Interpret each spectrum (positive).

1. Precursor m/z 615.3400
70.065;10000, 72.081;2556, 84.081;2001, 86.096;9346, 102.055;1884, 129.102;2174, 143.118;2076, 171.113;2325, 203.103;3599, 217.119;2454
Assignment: Low-mass fragments fit 171.113 C8H15N2O2+, 143.118 C7H15N2O+, 102.055 C4H8NO2+, 86.096 C5H12N+, 84.081 C5H10N+, 72.081 C4H10N+, 70.065 C4H8N+. Often a marker: 86.096 (leucine or isoleucine immonium), 84.081 (lysine or pipecolate immonium), 70.065 (proline immonium); isomers are possible. Retention 2.6 min.

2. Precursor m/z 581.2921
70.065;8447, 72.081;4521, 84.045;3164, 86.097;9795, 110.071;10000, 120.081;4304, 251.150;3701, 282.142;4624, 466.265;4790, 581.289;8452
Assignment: Low-mass fragments fit 120.081 C8H10N+, 110.071 C5H8N3+, 86.097 C5H12N+, 84.045 C4H6NO+, 72.081 C4H10N+, 70.065 C4H8N+. Often a marker: 120.081 (phenylalanine immonium), 110.071 (histidine immonium), 86.097 (leucine or isoleucine immonium); isomers are possible. Retention 2.6 min.

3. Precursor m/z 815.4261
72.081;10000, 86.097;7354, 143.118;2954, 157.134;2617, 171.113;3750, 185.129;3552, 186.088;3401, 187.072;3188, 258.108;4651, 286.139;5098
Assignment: Low-mass fragments fit 171.113 C8H15N2O2+, 157.134 C8H17N2O+, 143.118 C7H15N2O+, 86.097 C5H12N+, 72.081 C4H10N+. Often a marker: 86.097 (leucine or isoleucine immonium); isomers are possible. Retention 2.4 min.

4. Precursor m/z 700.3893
70.065;10000 (C4H8N+), 72.081;3816 (C4H10N+), 86.097;4438 (C5H12N+), 129.102;1754, 145.097;2612 (C6H13N2O2+), 173.092;5986 (C7H13N2O3+), 183.149;9473 (C10H19N2O+), 211.144;4836 (C11H19N2O2+), 272.160;3030 (C12H22N3O4+), 358.198;7651
Assignment: Likely formula C31H53N7O11 ([M+H]+, ion C31H54N7O11+). Retention 2.5 min.
Possible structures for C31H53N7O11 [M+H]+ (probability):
- CC(C)CC(NC(=O)C1CCCN1C(=O)C(C)NC(=O)C(NC(=O)C(C)NC(=O)C(N)C(C)O)C(C)C)C(=O)NC(CCC(=O)O)C(=O)O (in silico) 0.13
- not listed 0.87

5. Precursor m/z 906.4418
70.066;2361 (C4H8N+), 86.097;10000 (C5H12N+), 87.055;1752 (C3H7N2O+), 102.055;2542 (C4H8NO2+), 129.102;3022, 141.066;2114 (C6H9N2O2+), 173.129;8159 (C8H17N2O2+), 187.072;1821 (C7H11N2O4+), 201.123;6382 (C9H17N2O3+), 256.093;2097
Assignment: Likely formula C37H63N9O17 ([M+H]+, ion C37H64N9O17+). Retention 2.6 min.

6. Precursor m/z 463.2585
70.065;803 (C4H8N+), 72.081;2651 (C4H10N+), 86.097;10000 (C5H12N+), 150.058;883 (C5H12NO2S+), 173.129;1004 (C8H17N2O2+), 183.113;1219 (C9H15N2O2+), 187.144;1488 (C9H19N2O2+), 201.123;922 (C9H17N2O3+), 263.142;1980 (C11H23N2O3S+), 296.197;848 (C15H26N3O3+ loss of C5H13NO3S)
Assignment: Likely formula C20H38N4O6S ([M+H]+, ion C20H39N4O6S+). Retention 2.6 min.

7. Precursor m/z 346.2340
70.065;1539 (C4H8N+), 72.081;1543 (C4H10N+), 74.060;945 (C3H8NO+), 86.097;3579 (C5H12N+), 101.071;1864 (C4H9N2O+), 110.071;808 (C5H8N3+), 171.077;750 (C7H11N2O3+ loss of C9H21NO2), 187.144;10000 (C9H19N2O2+ loss of C7H13NO3), 215.139;1500 (C10H19N2O3+ loss of C6H13NO2), 219.080;724
Assignment: [M+H]+ of C16H31N3O5; a weak lead is Thr-Ile-Leu, CCC(C)C(NC(=O)C(N)C(C)O)C(=O)NC(CC(C)C)C(=O)O or something close to it. Likely class: Polypeptides. Retention 2.5 min.
Possible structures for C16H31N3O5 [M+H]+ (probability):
- Thr-Ile-Leu, CCC(C)C(NC(=O)C(N)C(C)O)C(=O)NC(CC(C)C)C(=O)O 0.08
- Thr-Ile-Ile, CCC(C)C(NC(=O)C(NC(=O)C(N)C(C)O)C(C)CC)C(=O)O 0.05
- Thr-Leu-Leu, CC(C)CC(NC(=O)C(CC(C)C)NC(=O)C(N)C(C)O)C(=O)O 0.05
- Thr-Leu-Ile, CCC(C)C(NC(=O)C(CC(C)C)NC(=O)C(N)C(C)O)C(=O)O 0.04
- not listed 0.78

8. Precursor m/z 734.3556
70.065;8940 (C4H8N+), 72.081;3367 (C4H10N+), 86.097;10000 (C5H12N+), 102.055;3140 (C4H8NO2+), 129.102;2539, 169.133;3867 (C9H17N2O+), 171.076;3645 (C7H11N2O3+), 185.129;2434 (C9H17N2O2+), 197.128;2937 (C10H17N2O2+), 227.067;3330
Assignment: Likely formula C30H51N7O14 ([M+H]+, ion C30H52N7O14+). Retention 2.5 min.

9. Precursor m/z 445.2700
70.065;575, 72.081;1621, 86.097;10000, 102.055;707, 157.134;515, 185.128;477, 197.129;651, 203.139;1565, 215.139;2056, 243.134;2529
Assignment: Formula candidates: C25H37N2O5+ (score 0.54, explains 94%). Under C25H37N2O5+: fragments: 243.134 C11H19N2O4+, 215.139 C10H19N2O3+, 203.139 C9H19N2O3+, 197.129 C10H17N2O2+, 185.128 C9H17N2O2+, 157.134 C8H17N2O+, 102.055 C4H8NO2+, 86.097 C5H12N+, 72.081 C4H10N+, 70.065 C4H8N+. Retention 2.6 min.

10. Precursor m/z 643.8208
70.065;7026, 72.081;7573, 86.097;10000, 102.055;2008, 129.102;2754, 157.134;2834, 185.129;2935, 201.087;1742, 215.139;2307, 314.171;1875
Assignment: Low-mass fragments fit 157.134 C8H17N2O+, 102.055 C4H8NO2+, 86.097 C5H12N+, 72.081 C4H10N+, 70.065 C4H8N+. Often a marker: 86.097 (leucine or isoleucine immonium), 70.065 (proline immonium); isomers are possible. Retention 2.6 min.

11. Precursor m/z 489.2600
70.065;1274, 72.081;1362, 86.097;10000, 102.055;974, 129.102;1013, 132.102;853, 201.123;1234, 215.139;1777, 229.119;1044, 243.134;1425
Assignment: Low-mass fragments fit 132.102 C6H14NO2+, 102.055 C4H8NO2+, 86.097 C5H12N+, 72.081 C4H10N+, 70.065 C4H8N+. Often a marker: 86.097 (leucine or isoleucine immonium); isomers are possible. Formula candidates: C26H37N2O7+ (score 0.29, explains 90%). Retention 2.4 min.

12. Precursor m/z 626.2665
70.065;1896 (C4H8N+), 74.060;1805 (C3H8NO+), 86.097;3079 (C5H12N+), 136.076;1235 (C8H10NO+), 171.077;1249 (C7H11N2O3+), 182.081;2157 (C9H12NO3+), 189.087;1304 (C7H13N2O4+), 201.124;10000 (C9H17N2O3+), 217.082;2717 (C8H13N2O5+), 229.119;3765 (C10H17N2O4+)
Assignment: [M+H]+ of C27H39N5O12; a weak lead is CC(C)CC(NC(=O)C(N)CC(=O)O)C(=O)NC(C(=O)NC(CC(=O)O)C(=O)NC(Cc1ccc(O)cc1)C(=O)O)C(C)O or something close to it. Likely class: Polypeptides. Retention 2.5 min.
Possible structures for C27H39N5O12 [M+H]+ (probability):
- CC(C)CC(NC(=O)C(N)CC(=O)O)C(=O)NC(C(=O)NC(CC(=O)O)C(=O)NC(Cc1ccc(O)cc1)C(=O)O)C(C)O 0.52
- not listed 0.48

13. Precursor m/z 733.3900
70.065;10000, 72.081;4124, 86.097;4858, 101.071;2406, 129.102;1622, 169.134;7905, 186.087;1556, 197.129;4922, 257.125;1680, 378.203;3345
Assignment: Low-mass fragments fit 169.134 C9H17N2O+, 101.071 C4H9N2O+, 86.097 C5H12N+, 72.081 C4H10N+, 70.065 C4H8N+. Often a marker: 86.097 (leucine or isoleucine immonium), 70.065 (proline immonium); isomers are possible. Retention 2.5 min.

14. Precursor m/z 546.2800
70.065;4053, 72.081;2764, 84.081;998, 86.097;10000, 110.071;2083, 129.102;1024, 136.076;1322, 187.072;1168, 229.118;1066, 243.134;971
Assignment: Low-mass fragments fit 136.076 C8H10NO+, 110.071 C5H8N3+, 86.097 C5H12N+, 84.081 C5H10N+, 72.081 C4H10N+, 70.065 C4H8N+. Often a marker: 110.071 (histidine immonium), 86.097 (leucine or isoleucine immonium), 70.065 (proline immonium); isomers are possible. Formula candidates: C28H40N3O8+ (score 0.22, explains 100%). Retention 2.6 min.

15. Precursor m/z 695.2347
70.065;5410 (C4H8N+), 86.097;3376 (C5H12N+), 104.053;3525 (C4H10NS+), 110.072;2366 (C5H8N3+), 130.065;4858 (C9H8N+), 159.092;10000 (C10H11N2+), 170.060;2756, 219.081;2283, 400.114;2488, 417.141;2482
Assignment: Likely formula C29H38N6O12S ([M+H]+, ion C29H39N6O12S+). Retention 2.4 min.
Possible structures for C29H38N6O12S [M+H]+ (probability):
- CSCCC(NC(=O)C(CC(=O)O)NC(=O)C(CC(=O)O)NC(=O)C(N)Cc1c[nH]c2ccccc12)C(=O)NC(CCC(=O)O)C(=O)O (in silico) 0.23
- not listed 0.77

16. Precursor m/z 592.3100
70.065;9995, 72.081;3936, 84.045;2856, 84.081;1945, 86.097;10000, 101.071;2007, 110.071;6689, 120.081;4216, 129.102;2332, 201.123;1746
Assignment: Low-mass fragments fit 120.081 C8H10N+, 110.071 C5H8N3+, 101.071 C4H9N2O+, 86.097 C5H12N+, 84.081 C5H10N+, 84.045 C4H6NO+, 72.081 C4H10N+, 70.065 C4H8N+. Often a marker: 120.081 (phenylalanine immonium), 110.071 (histidine immonium), 86.097 (leucine or isoleucine immonium); isomers are possible. Retention 2.6 min.

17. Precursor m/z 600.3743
70.065;2954 (C4H8N+), 72.081;3328 (C4H10N+), 86.097;10000 (C5H12N+), 101.071;1586 (C4H9N2O+), 118.086;1434 (C5H12NO2+), 143.118;1407 (C7H15N2O+), 171.113;2288 (C8H15N2O2+), 217.118;1216 (C9H17N2O4+), 242.150;2178 (C11H20N3O3+), 299.171;1465
Assignment: Likely formula C27H49N7O8 ([M+H]+, ion C27H50N7O8+). Retention 2.6 min.

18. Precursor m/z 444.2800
70.065;2185 (C4H8N+), 72.081;1312 (C4H10N+), 84.045;578 (C4H6NO+), 84.081;632 (C5H10N+), 86.097;10000 (C5H12N+), 120.081;598 (C8H10N+), 129.102;542, 131.118;1155 (C6H15N2O+), 225.123;671 (C11H17N2O3+), 242.150;2032 (C11H20N3O3+)
Assignment: Tentative composition C20H38N5O6+. Retention 2.4 min.

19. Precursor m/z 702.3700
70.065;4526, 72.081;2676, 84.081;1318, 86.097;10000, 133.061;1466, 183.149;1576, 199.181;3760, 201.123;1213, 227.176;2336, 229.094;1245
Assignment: Low-mass fragments fit 86.097 C5H12N+, 84.081 C5H10N+, 72.081 C4H10N+, 70.065 C4H8N+. Often a marker: 70.065 (proline immonium); isomers are possible. Retention 2.5 min.

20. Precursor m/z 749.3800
70.065;10000 (C4H8N+), 72.081;2179 (C4H10N+), 84.045;1602 (C4H6NO+), 84.081;1906 (C5H10N+), 86.097;7505 (C5H12N+), 101.071;2009 (C4H9N2O+), 110.071;1750 (C5H8N3+), 129.103;2251, 136.076;3047 (C8H10NO+), 183.150;2742 (C10H19N2O+)
Assignment: Likely formula C34H52N8O11 ([M+H]+, ion C34H53N8O11+). A better scan would help confirm this. Retention 2.6 min.

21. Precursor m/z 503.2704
70.065;2861 (C4H8N+), 72.081;2056 (C4H10N+), 84.045;1393 (C4H6NO+), 84.081;1595 (C5H10N+), 86.097;10000 (C5H12N+), 129.102;1763, 132.102;1772 (C6H14NO2+), 197.129;1493 (C10H17N2O2+), 215.139;2166 (C10H19N2O3+), 243.134;4421 (C11H19N2O4+)
Assignment: Likely formula C22H38N4O9 ([M+H]+, ion C22H39N4O9+). Retention 2.5 min.
Possible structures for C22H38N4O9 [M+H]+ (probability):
- CC(C)CC(N)C(=O)NC(CCC(=O)O)C(=O)NC(CCC(=O)O)C(=O)NC(CC(C)C)C(=O)O 0.13
- not listed 0.87

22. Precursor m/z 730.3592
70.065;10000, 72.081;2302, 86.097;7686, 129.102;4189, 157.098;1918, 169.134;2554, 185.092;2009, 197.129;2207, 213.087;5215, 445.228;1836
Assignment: Low-mass fragments fit 169.134 C9H17N2O+, 157.098 C7H13N2O2+, 86.097 C5H12N+, 72.081 C4H10N+, 70.065 C4H8N+. Often a marker: 86.097 (leucine or isoleucine immonium), 70.065 (proline immonium); isomers are possible. Retention 2.5 min.

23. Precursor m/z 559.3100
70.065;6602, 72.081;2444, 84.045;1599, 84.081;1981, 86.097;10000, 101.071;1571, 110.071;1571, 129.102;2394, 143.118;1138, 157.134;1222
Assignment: Low-mass fragments fit 157.134 C8H17N2O+, 143.118 C7H15N2O+, 110.071 C5H8N3+, 101.071 C4H9N2O+, 86.097 C5H12N+, 84.081 C5H10N+, 84.045 C4H6NO+, 72.081 C4H10N+, 70.065 C4H8N+. Often a marker: 110.071 (histidine immonium), 86.097 (leucine or isoleucine immonium), 84.081 (lysine or pipecolate immonium); isomers are possible. Retention 2.5 min.

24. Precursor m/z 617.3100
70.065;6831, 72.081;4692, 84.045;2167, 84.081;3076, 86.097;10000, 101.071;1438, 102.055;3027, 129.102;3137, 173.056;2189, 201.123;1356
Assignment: Low-mass fragments fit 173.056 C6H9N2O4+, 102.055 C4H8NO2+, 101.071 C4H9N2O+, 86.097 C5H12N+, 84.081 C5H10N+, 84.045 C4H6NO+, 72.081 C4H10N+, 70.065 C4H8N+. Often a marker: 86.097 (leucine or isoleucine immonium), 84.081 (lysine or pipecolate immonium), 84.045 (glutamate or glutamine fragment); isomers are possible. Formula candidates: C21H45N8O13+ (score 0.12, explains 100%). Retention 2.5 min.

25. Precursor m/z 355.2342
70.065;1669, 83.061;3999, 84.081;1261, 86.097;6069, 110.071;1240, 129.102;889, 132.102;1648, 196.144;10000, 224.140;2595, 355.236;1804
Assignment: Low-mass fragments fit 132.102 C6H14NO2+, 110.071 C5H8N3+, 86.097 C5H12N+, 84.081 C5H10N+, 83.061 C4H7N2+, 70.065 C4H8N+. Often a marker: 86.097 (leucine or isoleucine immonium), 70.065 (proline immonium); isomers are possible. Formula candidates: C17H31N4O4+ (score 0.36, explains 92%). Retention 2.6 min.

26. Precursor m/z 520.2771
70.065;10000 (C4H8N+), 72.081;2137 (C4H10N+), 84.081;1604 (C5H10N+), 86.097;3806 (C5H12N+), 104.053;2561, 120.081;6060 (C8H10N+), 129.102;1814, 143.118;2052 (C7H15N2O+), 171.113;1460 (C8H15N2O2+), 203.103;9404 (C8H15N2O4+)
Assignment: Likely formula C25H37N5O7 ([M+H]+, ion C25H38N5O7+). Retention 2.6 min.

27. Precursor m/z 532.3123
70.065;6440 (C4H8N+), 72.081;2524 (C4H10N+), 84.045;1746 (C4H6NO+), 84.081;1516 (C5H10N+), 86.097;10000 (C5H12N+), 120.081;1740 (C8H10N+), 129.102;2219, 201.124;1279 (C9H17N2O3+), 435.258;2361 (C20H36N4NaO5+ loss of C5H7NO), 532.311;6865 (C25H43N5NaO6+ precursor)
Assignment: Likely formula C25H43N5O6 ([M+Na]+, ion C25H43N5NaO6+). Retention 2.6 min.

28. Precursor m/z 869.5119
70.065;10000 (C4H8N+), 72.081;1322 (C4H10N+), 84.081;2035 (C5H10N+), 86.097;4832 (C5H12N+), 129.102;2294, 199.108;3562 (C9H15N2O3+), 227.103;4465, 318.177;1288, 340.187;1409, 470.223;2225
Assignment: Likely formula C39H68N10O12 ([M+H]+, ion C39H69N10O12+). Retention 2.5 min.

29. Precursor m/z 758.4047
86.097;10000 (C5H12N+), 87.055;1249 (C3H7N2O+), 157.134;1151 (C8H17N2O+), 172.072;1293 (C6H10N3O3+), 185.129;1421 (C9H17N2O2+), 215.139;4268 (C10H19N2O3+), 243.109;2013 (C9H15N4O4+), 243.134;6191, 314.142;1140 (C7H20N7O7+), 356.222;1087 (C22H30NO3+)
Assignment: Tentative composition C32H56N9O12+. Retention 2.5 min.

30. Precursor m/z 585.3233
70.065;10000 (C4H8N+), 72.081;4072 (C4H10N+), 84.081;2722 (C5H10N+), 86.097;4897 (C5H12N+), 110.071;3604 (C5H8N3+), 116.071;4072 (C5H10NO2+), 129.102;3645, 185.092;5806 (C8H13N2O3+), 187.108;2810 (C8H15N2O3+), 300.155;4941 (C13H22N3O5+)
Assignment: Tentative composition C26H45N6O9+. A better scan would help confirm this. Retention 2.5 min.

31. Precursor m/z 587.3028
70.065;10000 (C4H8N+), 72.081;5601 (C4H10N+), 84.045;1328 (C4H6NO+), 84.081;2197 (C5H10N+), 86.097;6045 (C5H12N+), 101.071;1837 (C4H9N2O+), 110.071;1552 (C5H8N3+), 129.102;2920, 185.092;1848 (C8H13N2O3+), 318.130;3828 (C12H20N3O7+)
Assignment: Likely formula C25H42N6O10 ([M+H]+, ion C25H43N6O10+). A better scan would help confirm this. Retention 2.4 min.

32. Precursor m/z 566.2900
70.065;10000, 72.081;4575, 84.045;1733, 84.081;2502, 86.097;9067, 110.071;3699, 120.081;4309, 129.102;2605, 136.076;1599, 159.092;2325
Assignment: Low-mass fragments fit 159.092 C10H11N2+, 136.076 C8H10NO+, 120.081 C8H10N+, 110.071 C5H8N3+, 86.097 C5H12N+, 84.081 C5H10N+, 84.045 C4H6NO+, 72.081 C4H10N+, 70.065 C4H8N+. Often a marker: 159.092 (tryptophan immonium), 136.076 (tyrosine immonium), 120.081 (phenylalanine immonium); isomers are possible. Retention 2.6 min.

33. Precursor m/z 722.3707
70.065;10000 (C4H8N+), 72.081;3738 (C4H10N+), 84.081;2216 (C5H10N+), 86.097;6152 (C5H12N+), 110.071;3579 (C5H8N3+), 120.081;3240 (C8H10N+), 129.102;2727, 316.152;1765, 436.217;1986, 722.372;7515 (C31H53N7NaO11+ precursor)
Assignment: Likely formula C31H53N7O11 ([M+Na]+, ion C31H53N7NaO11+). This ion alone may not settle the call. Retention 2.5 min.

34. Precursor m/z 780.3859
70.065;10000 (C4H8N+), 72.081;3015 (C4H10N+), 84.081;3870 (C5H10N+), 86.097;7104 (C5H12N+), 110.071;4263 (C5H8N3+), 120.081;3320 (C8H10N+), 129.102;3081, 136.076;3108 (C8H10NO+), 538.259;2314, 780.382;2810 (C32H55N9NaO12+ precursor)
Assignment: Likely formula C32H55N9O12 ([M+Na]+, ion C32H55N9NaO12+). This ion alone may not settle the call. Retention 2.6 min.

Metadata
Sample origin: Mus musculus
MS platform: Q Exactive
Study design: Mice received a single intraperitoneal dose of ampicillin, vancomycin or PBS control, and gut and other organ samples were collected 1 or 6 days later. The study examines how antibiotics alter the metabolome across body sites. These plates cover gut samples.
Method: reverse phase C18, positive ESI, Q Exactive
Material: jejunum
Extract: methanol-water (1:1)
Dataset: ABX 3D Mouse Plates 1-16
Accession: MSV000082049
